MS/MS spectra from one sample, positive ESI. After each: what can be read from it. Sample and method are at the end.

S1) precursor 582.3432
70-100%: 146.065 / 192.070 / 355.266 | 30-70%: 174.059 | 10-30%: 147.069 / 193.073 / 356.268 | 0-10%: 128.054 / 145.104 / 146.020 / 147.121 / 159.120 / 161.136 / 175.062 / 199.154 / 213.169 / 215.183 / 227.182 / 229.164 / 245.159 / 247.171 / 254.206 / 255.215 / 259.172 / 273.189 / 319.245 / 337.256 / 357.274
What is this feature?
The ion is C34H48NO7+. A better scan would help confirm this. RT = 6.2 min

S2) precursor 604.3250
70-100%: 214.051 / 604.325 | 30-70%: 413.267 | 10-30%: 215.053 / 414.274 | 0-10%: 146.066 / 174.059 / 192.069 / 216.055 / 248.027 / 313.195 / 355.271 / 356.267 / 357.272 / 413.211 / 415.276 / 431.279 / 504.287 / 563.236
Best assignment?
Ion formula probably C34H47NNaO7+. RT = 6.3 min.
Chance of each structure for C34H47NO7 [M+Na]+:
- CC(CCC(=O)O)C1CCC2C3C(O)CC4CC(OC(=O)CC5C(=O)Nc6ccccc65)CCC4(C)C3CC(O)C12C (in silico), p=23%
- other, p=77%

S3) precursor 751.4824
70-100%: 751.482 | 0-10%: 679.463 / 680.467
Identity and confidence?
Ion formula probably C36H72NaO14+. Another ion of the same compound would help confirm this. RT = 6.3 min

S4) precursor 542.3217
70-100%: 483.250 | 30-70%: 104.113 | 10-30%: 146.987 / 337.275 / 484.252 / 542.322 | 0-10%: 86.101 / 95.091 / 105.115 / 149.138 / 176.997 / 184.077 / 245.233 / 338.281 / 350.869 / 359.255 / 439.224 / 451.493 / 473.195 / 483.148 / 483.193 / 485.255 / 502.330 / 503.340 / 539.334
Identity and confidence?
Peaks explained: 483.250 C23H41NaO7P+, 184.077 C12H10NO+. C26H50NNaO7P+; most likely C26H50NO7P as [M+Na]+. No structure assigned. RT = 6.4 min

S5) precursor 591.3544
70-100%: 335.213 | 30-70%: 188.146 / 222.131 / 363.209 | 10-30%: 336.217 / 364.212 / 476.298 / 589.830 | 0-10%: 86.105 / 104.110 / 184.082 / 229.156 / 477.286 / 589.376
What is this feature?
Ion formula probably C34H47N4O5+. RT = 6.4 min

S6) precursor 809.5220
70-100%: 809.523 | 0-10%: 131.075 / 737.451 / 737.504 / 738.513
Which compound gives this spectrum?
Ion formula probably C39H78NaO15+. Another ion of the same compound would help confirm this. RT = 6.6 min

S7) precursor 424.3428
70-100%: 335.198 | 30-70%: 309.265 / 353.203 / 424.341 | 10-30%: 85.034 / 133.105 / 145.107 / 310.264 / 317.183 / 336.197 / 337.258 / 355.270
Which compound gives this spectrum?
Ion formula probably C25H46NO4+. A better scan would help confirm this. Much of the strong signal is not assigned to this ion. RT = 6.7 min

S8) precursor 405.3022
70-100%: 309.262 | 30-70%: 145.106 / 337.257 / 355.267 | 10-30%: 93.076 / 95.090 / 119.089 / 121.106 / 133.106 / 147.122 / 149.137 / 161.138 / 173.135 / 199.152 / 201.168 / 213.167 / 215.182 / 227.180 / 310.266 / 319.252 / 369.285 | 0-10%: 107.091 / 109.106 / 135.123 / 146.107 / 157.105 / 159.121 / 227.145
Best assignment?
The ion is C25H41O4+. A better scan would help confirm this. RT = 6.7 min

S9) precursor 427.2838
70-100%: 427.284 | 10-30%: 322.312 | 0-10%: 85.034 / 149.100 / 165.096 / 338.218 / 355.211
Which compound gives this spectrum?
Ion formula probably C25H40NaO4+. Another ion of the same compound would help confirm this. RT = 6.7 min

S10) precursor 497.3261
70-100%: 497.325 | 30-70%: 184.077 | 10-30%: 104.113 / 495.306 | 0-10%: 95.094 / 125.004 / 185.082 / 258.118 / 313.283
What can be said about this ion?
Ion formula probably C29H46NaO5+. A better scan would help confirm this. RT = 6.9 min

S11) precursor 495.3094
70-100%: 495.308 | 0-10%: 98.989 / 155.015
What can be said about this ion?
Ion formula probably C24H48O8P+. A better scan would help confirm this. RT = 7.2 min

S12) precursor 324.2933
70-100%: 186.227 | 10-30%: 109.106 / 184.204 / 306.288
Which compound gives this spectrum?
Ion formula probably C20H38NO2+. A better scan would help confirm this. Much of the strong signal is not assigned to this ion. RT = 7.3 min

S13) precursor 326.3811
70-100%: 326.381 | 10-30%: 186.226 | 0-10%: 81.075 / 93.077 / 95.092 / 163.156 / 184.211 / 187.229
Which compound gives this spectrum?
Ion formula probably C22H48N+. A better scan would help confirm this. RT = 7.4 min

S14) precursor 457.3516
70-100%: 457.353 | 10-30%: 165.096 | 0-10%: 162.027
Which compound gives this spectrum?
Ion formula probably C26H49O6+. A better scan would help confirm this. RT = 8.0 min

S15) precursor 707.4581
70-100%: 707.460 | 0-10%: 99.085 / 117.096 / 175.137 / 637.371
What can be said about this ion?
Ion formula probably C34H68NaO13+. A better scan would help confirm this. RT = 8.2 min

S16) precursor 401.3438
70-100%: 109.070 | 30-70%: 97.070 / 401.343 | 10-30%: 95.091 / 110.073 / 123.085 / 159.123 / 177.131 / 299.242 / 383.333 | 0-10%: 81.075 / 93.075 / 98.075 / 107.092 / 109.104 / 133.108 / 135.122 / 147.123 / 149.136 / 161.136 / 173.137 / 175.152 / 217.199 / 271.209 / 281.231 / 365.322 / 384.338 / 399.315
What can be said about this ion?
Assigned ions: 383.333 C27H43O+, 271.209 C19H27O+. C27H45O2+; most likely C27H44O2 as [M+H]+. No structure assigned. Much of the strong signal is not assigned to this ion. RT = 8.2 min

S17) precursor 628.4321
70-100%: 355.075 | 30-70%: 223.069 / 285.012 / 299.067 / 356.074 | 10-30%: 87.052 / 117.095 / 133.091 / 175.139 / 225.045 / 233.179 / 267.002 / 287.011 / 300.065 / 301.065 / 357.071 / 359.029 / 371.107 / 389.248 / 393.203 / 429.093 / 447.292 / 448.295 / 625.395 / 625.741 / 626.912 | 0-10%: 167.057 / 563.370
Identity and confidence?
Likely siloxane background ion. RT = 9.0 min

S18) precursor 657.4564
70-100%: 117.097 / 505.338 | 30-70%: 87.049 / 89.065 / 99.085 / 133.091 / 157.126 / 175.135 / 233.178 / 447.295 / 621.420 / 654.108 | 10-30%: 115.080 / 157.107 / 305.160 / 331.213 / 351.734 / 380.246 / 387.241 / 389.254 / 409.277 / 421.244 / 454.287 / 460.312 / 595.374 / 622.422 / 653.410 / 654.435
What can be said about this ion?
Ion formula probably C34H66NaO10+. This spectrum alone may not be enough to confirm it. Much of the strong signal is not assigned to this ion. RT = 9.6 min

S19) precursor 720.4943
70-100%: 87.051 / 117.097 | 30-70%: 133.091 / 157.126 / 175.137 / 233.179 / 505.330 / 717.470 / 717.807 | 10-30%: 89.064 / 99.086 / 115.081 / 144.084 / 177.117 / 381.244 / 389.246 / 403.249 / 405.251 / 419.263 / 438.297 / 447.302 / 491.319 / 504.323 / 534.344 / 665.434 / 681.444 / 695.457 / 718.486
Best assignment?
Ion formula probably C37H70NO12+. This spectrum alone may not be enough to confirm it. Much of the strong signal is not assigned to this ion. RT = 9.6 min

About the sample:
Organism or sample type: Mus musculus
Instrument: impact
Sample metadata: health: Chagas disease (infected); material: feces; time: day 0 post-infection; infection phase: pre; treatment: Trypanosoma cruzi infection (CL+Luc); method: LC-MS C18 positive ESI, maXis Impact; extract: 50% methanol; latitude and longitude as deposited: 32.84 N, 117.26 W
